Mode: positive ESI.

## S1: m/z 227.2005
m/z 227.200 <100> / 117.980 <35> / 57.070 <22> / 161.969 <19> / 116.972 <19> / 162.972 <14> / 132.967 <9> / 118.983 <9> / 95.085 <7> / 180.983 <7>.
Ion formula probably C14H27O2+. May be an in-source fragment. Observed at 8.0 min.

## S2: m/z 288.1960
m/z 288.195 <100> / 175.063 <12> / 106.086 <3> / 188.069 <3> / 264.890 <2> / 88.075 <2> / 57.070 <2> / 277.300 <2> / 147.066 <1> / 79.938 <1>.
The ion is C18H26NO2+. This scan alone may not settle the call. Observed at 8.0 min.
Fragment ions: 57.070 = C4H9+; 88.075 = C4H10NO+; 106.086 = C4H12NO2+ (loss of C14H14); 175.063 = C10H9NO2+•; 288.195 = precursor

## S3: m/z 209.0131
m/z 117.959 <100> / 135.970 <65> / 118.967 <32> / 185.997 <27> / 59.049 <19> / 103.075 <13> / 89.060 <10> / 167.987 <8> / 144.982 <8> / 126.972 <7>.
Likely inorganic or metal-containing ion. Observed at 7.5 min.

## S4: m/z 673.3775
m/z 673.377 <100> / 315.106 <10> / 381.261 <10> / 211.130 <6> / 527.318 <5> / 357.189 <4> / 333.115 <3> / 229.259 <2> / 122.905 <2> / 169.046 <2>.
Tentatively Rha-Rha-C10-C10, CCCCCCCC(CC(=O)O)OC(=O)CC(CCCCCCC)OC1OC(C)C(O)C(O)C1OC1OC(C)C(O)C(O)C1O or a related isomer (C32H58O13, [M+Na]+). Observed at 7.7 min.
Ranked candidates for C32H58O13 [M+Na]+: 0.60 Rha-Rha-C10-C10, CCCCCCCC(CC(=O)O)OC(=O)CC(CCCCCCC)OC1OC(C)C(O)C(O)C1OC1OC(C)C(O)C(O)C1O; 0.06 CCCCCCCC(CC(=O)O)OC(=O)CC(CCCCCCC)OC1OC(C)C(O)C(OC2OC(C)C(O)C(O)C2O)C1O; 0.05 CCCCCCCC(CC(=O)O)OC(=O)CC(CCCCCCC)OC1(OC2OC(C)C(O)C(O)C2O)COC(C)C(O)C1O; 0.04 CCCCCC(C)C(CC(=O)O)OC(=O)CC(OC1OC(C)C(O)C(O)C1OC1OC(C)C(O)C(O)C1O)C(C)CCCCC; 0.25 something else
Fragment ions: 211.130 = C10H20NaO3+; 315.106 = C12H20NaO8+; 333.115 = C12H22NaO9+; 357.189 = C16H30NaO7+; 381.261 = C20H38NaO5+; 527.318 = C26H48NaO9+ (loss of C6H10O4); 673.377 = precursor

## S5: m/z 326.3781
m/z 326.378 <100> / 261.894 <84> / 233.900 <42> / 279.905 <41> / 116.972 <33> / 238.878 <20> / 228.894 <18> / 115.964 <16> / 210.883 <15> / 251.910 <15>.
Ion formula probably C22H48N+. This spectrum alone may not be enough to confirm it. Much of the strong signal is not assigned to this ion. Observed at 7.9 min.

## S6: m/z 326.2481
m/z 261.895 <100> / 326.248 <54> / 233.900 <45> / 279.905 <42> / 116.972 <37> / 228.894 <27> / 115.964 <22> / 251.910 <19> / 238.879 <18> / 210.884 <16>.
Ion formula probably C22H32NO+. This spectrum alone may not be enough to confirm it. Much of the strong signal is not assigned to this ion. Observed at 7.9 min.

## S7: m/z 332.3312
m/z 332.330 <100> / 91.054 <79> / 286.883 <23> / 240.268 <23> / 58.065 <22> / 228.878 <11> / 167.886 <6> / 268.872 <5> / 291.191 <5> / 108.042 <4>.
[M]+ of C23H42N; probably Benzyl-dimethyl-tetradecylammonium, CCCCCCCCCCCCCC[N+](C)(C)Cc1ccccc1 or a near isomer. Observed at 7.4 min.
Ranked candidates for C23H42N [M]+: 0.87 Benzyl-dimethyl-tetradecylammonium, CCCCCCCCCCCCCC[N+](C)(C)Cc1ccccc1; 0.13 something else
Fragment ions: 58.065 = C3H8N+; 91.054 = C7H7+; 240.268 = C16H34N+ (loss of C7H8); 332.330 = precursor

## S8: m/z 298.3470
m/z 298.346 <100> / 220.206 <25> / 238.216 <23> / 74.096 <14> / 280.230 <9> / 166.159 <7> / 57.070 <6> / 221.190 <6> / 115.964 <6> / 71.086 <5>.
Ion formula probably C20H44N+. Observed at 7.5 min.

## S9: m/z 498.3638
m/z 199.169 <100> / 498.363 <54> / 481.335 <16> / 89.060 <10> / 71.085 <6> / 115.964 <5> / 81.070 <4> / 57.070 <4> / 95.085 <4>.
[M+NH4]+ of C24H48O9; best candidate, uncertain: CCCCCCCCCC(=O)OCCOCCOCCOCCOCCOCCOCCO. Observed at 7.4 min.
Ranked candidates for C24H48O9 [M+NH4]+: 0.68 CCCCCCCCCC(=O)OCCOCCOCCOCCOCCOCCOCCO; 0.32 something else
Fragment ions: 57.070 = C4H9+; 71.085 = C5H11+; 81.070 = C6H9+; 89.060 = C4H9O2+; 95.085 = C7H11+; 199.169 = C12H23O2+; 481.335 = C24H49O9+ (loss of NH3); 498.363 = precursor

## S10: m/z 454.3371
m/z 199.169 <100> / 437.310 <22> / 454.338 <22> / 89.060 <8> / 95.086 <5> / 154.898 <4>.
[M+NH4]+ of C22H44O8, probably CCCCCCCCCC(=O)OCCOCCOCCOCCOCCOCCO. Observed at 7.3 min.
Ranked candidates for C22H44O8 [M+NH4]+: 0.75 CCCCCCCCCC(=O)OCCOCCOCCOCCOCCOCCO; 0.25 something else
Fragment ions: 89.060 = C4H9O2+ (*CCOCCO); 95.086 = C7H11+; 199.169 = C12H23O2+ (*CCOC(=O)CCCCCCCCC); 437.310 = C22H45O8+ (loss of NH3); 454.338 = precursor

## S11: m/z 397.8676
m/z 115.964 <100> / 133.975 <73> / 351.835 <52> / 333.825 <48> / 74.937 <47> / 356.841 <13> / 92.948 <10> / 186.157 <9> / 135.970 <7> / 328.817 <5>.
Likely inorganic or metal-containing ion. Observed at 7.9 min.

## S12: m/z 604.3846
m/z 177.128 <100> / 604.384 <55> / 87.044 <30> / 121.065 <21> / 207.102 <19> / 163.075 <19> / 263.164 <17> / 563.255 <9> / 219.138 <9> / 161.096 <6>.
[M+NH4]+ of C34H50O8, probably Cc1cc(CCC(=O)OCCOCCOCCOC(=O)CCc2cc(C)c(O)c(C(C)(C)C)c2)cc(C(C)(C)C)c1O. Likely class: Benzene and substituted derivatives. Observed at 8.0 min.
Ranked candidates for C34H50O8 [M+NH4]+: 0.82 Cc1cc(CCC(=O)OCCOCCOCCOC(=O)CCc2cc(C)c(O)c(C(C)(C)C)c2)cc(C(C)(C)C)c1O; 0.18 something else
Fragment ions: 87.044 = C4H7O2+; 121.065 = C8H9O+; 161.096 = C11H13O+; 163.075 = C10H11O2+; 177.128 = C12H17O+ (*Cc1cc(C)c(O)c(C(C)(C)C)c1); 207.102 = C12H15O3+; 219.138 = C14H19O2+ (*C(=O)CCc1cc(C)c(O)c(C(C)(C)C)c1); 263.164 = C16H23O3+ (*CCOC(=O)CCc1cc(C)c(O)c(C(C)(C)C)c1); 604.384 = precursor

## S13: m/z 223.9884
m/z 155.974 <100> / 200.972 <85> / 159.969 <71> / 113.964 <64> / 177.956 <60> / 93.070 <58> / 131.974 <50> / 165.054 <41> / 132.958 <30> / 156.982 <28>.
Likely inorganic or metal-containing ion. Observed at 7.5 min.

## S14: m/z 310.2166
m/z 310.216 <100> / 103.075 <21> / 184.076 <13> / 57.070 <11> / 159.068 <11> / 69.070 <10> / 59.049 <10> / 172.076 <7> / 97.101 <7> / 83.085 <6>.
Low-mass fragments fit 103.075 C5H11O2+, 97.101 C7H13+, 83.085 C6H11+, 69.070 C5H9+, 59.049 C3H7O+, 57.070 C4H9+. Observed at 7.2 min.

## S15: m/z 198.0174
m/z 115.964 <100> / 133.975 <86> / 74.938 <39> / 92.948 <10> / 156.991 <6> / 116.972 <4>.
Likely inorganic or metal-containing ion. Observed at 7.9 min.

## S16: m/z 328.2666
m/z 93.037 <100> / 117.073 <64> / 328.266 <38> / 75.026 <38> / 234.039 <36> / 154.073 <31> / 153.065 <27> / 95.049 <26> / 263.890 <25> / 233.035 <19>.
Low-mass fragments fit 95.049 C6H7O+. Observed at 7.3 min.

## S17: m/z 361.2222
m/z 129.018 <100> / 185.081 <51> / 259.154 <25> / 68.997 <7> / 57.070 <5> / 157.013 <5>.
[M+H]+ of C18H32O7, probably Tributyl citrate, CCCCOC(=O)CC(O)(CC(=O)OCCCC)C(=O)OCCCC. Observed at 7.8 min.
Ranked candidates for C18H32O7 [M+H]+: 0.80 Tributyl citrate, CCCCOC(=O)CC(O)(CC(=O)OCCCC)C(=O)OCCCC; 0.05 tris(2-methylpropyl) 2-hydroxypropane-1,2,3-tricarboxylate, CC(C)COC(=O)CC(O)(CC(=O)OCC(C)C)C(=O)OCC(C)C; 0.15 something else
Fragment ions: 57.070 = C4H9+ (*CCCC); 68.997 = C3HO2+; 129.018 = C5H5O4+; 157.013 = C6H5O5+; 185.081 = C9H13O4+ (loss of C9H20O3); 259.154 = C13H23O5+ (loss of C5H10O2)

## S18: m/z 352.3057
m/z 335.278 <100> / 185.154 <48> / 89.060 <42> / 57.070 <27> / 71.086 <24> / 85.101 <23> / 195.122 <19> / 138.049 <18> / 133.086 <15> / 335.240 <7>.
The ion is C18H42NO5+. Observed at 7.5 min.
Fragment ions: 57.070 = C4H9+; 71.086 = C5H11+; 85.101 = C6H13+; 185.154 = C11H21O2+ (loss of C7H21NO3); 195.122 = C8H19O5+ (loss of C10H23N)

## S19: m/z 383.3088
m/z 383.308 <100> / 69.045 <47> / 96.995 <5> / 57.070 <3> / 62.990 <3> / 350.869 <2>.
Low-mass fragments fit 69.045 C3H5N2+, 57.070 C4H9+. Tentative formulas, best first: C22H43N2OS+ 0.14. Observed at 7.8 min.

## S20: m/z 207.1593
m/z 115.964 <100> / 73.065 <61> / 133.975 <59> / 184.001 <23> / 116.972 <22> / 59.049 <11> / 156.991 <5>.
Likely formula C10H22O4 ([M+H]+, ion C10H23O4+). Much of the strong signal is not assigned to this ion. Observed at 7.9 min.

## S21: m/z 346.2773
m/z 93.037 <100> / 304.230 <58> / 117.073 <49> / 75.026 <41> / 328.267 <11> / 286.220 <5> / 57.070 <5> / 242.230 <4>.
Neutral losses: H2O to 328.267, C3H6 to 304.230. Tentative formulas, best first: C19H40NO2S+ 0.58. Top candidate: [M+H]+ of C19H39NO2S. Assuming C19H40NO2S+: peaks explained: 328.267 C19H38NOS+, 304.230 C16H34NO2S+, 286.220 C16H32NOS+, 117.073 C6H13S+, 93.037 C3H9OS+, 75.026 C3H7S+, 57.070 C4H9+. Observed at 7.6 min.

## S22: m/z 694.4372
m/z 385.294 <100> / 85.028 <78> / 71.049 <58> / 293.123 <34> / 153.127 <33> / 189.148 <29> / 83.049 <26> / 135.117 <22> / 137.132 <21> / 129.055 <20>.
Tentatively CCCCCCC=CCC(CC(=O)O)OC(=O)CC(CCCCCCC)OC1OC(C)C(O)C(O)C1OC1OC(C)C(O)C(O)C1O or a related isomer (C34H60O13, [M+NH4]+). Observed at 8.0 min.
Ranked candidates for C34H60O13 [M+NH4]+: 0.17 CCCCCCC=CCC(CC(=O)O)OC(=O)CC(CCCCCCC)OC1OC(C)C(O)C(O)C1OC1OC(C)C(O)C(O)C1O; 0.03 CCCCCC=CCCC(CC(=O)OC(CCCCCCC)CC(=O)O)OC1OC(C)C(O)C(O)C1OC1OC(C)C(O)C(O)C1O; 0.80 something else
Fragment ions: 71.049 = C4H7O+; 83.049 = C5H7O+; 85.028 = C4H5O2+; 129.055 = C6H9O3+; 135.117 = C10H15+; 137.132 = C10H17+; 153.127 = C10H17O+; 189.148 = C10H21O3+; 293.123 = C12H21O8+; 385.294 = C22H41O5+

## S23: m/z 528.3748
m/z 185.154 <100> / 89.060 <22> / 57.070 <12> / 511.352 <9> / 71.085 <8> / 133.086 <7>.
[M+NH4]+ of C25H50O10; best candidate, uncertain: CCCCCCCCC(=O)OCCOCCOCCOCCOCCOCCOCCOCCO. Observed at 7.7 min.
Ranked candidates for C25H50O10 [M+NH4]+: 0.65 CCCCCCCCC(=O)OCCOCCOCCOCCOCCOCCOCCOCCO; 0.35 something else
Fragment ions: 57.070 = C4H9+; 71.085 = C5H11+; 89.060 = C4H9O2+; 133.086 = C6H13O3+; 185.154 = C11H21O2+

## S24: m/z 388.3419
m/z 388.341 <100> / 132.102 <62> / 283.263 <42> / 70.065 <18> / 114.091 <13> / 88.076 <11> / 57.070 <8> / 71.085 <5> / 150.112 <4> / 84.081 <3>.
Tentatively 2-[bis(2-hydroxyethyl)amino]ethyl hexadecanoate, CCCCCCCCCCCCCCCC(=O)OCCN(CCO)CCO or a related isomer (C22H45NO4, [M+H]+). Observed at 7.3 min.
Ranked candidates for C22H45NO4 [M+H]+: 0.67 2-[bis(2-hydroxyethyl)amino]ethyl hexadecanoate, CCCCCCCCCCCCCCCC(=O)OCCN(CCO)CCO; 0.33 something else
Fragment ions: 57.070 = C4H9+; 70.065 = C4H8N+; 71.085 = C5H11+; 84.081 = C5H10N+; 88.076 = C4H10NO+; 114.091 = C6H12NO+; 132.102 = C6H14NO2+; 150.112 = C6H16NO3+; 283.263 = C18H35O2+ (loss of C4H11NO2); 388.341 = precursor

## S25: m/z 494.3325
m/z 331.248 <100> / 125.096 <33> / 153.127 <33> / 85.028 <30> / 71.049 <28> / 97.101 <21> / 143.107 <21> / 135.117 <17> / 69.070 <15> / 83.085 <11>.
Tentatively CCCCCCCCCC(CC(=O)O)OC(=O)CC(CCC)OC1OC(C)C(O)C(O)C1O or a related isomer (C24H44O9, [M+NH4]+). Observed at 7.4 min.
Fragment ions: 69.070 = C5H9+; 71.049 = C4H7O+; 83.085 = C6H11+; 85.028 = C4H5O2+; 97.101 = C7H13+; 125.096 = C8H13O+; 135.117 = C10H15+; 143.107 = C8H15O2+; 153.127 = C10H17O+; 331.248 = C18H35O5+ (loss of C6H13NO4)

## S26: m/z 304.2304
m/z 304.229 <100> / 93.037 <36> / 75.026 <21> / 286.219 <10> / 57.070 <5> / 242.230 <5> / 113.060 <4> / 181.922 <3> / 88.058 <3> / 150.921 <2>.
Neutral losses: H2O to 286.219. Tentative formulas, best first: C16H34NO2S+ 0.59. Top candidate: [M+H]+ of C16H33NO2S. Assuming C16H34NO2S+: fragments: 286.219 C16H32NOS+, 113.060 C6H9O2+, 93.037 C3H9OS+, 75.026 C3H7S+, 57.070 C4H9+. Observed at 7.8 min.

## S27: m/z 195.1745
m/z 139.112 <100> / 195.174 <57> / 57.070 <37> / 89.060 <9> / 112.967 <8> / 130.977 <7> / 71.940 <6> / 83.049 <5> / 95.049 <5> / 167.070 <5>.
Likely formula C13H22O ([M+H]+, ion C13H23O+). Observed at 7.3 min.
Fragment ions: 57.070 = C4H9+ (loss of C9H14O); 83.049 = C5H7O+ (loss of C8H16); 95.049 = C6H7O+ (loss of C7H16); 139.112 = C9H15O+ (loss of C4H8); 195.174 = precursor

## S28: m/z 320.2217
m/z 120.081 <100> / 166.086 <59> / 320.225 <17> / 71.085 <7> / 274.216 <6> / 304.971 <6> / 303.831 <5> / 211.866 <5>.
[M+H]+ of C19H29NO3, probably Phe-C10:0, CCCCCCCCCC(=O)NC(Cc1ccccc1)C(=O)O. Observed at 7.3 min.
Ranked candidates for C19H29NO3 [M+H]+: 0.76 Phe-C10:0, CCCCCCCCCC(=O)NC(Cc1ccccc1)C(=O)O; 0.24 something else
Fragment ions: 71.085 = C5H11+ (*CCCCC); 120.081 = C8H10N+ phenylalanine immonium; 166.086 = C9H12NO2+ (*NC(Cc1ccccc1)C(=O)O); 274.216 = C18H28NO+ (loss of CH2O2); 320.225 = precursor

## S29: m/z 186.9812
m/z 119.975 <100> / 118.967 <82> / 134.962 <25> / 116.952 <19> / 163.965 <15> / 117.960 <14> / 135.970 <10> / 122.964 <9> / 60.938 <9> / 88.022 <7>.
Likely inorganic or metal-containing ion. Observed at 7.8 min.

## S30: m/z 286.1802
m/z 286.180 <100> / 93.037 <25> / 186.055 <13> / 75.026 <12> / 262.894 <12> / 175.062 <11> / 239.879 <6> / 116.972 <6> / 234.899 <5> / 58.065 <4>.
The ion is C18H24NO2+. This scan alone may not settle the call. Observed at 7.9 min.

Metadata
Acquired on: Q Exactive
Run details: run type: blank
Title: P aeruginosa specialized metabolome
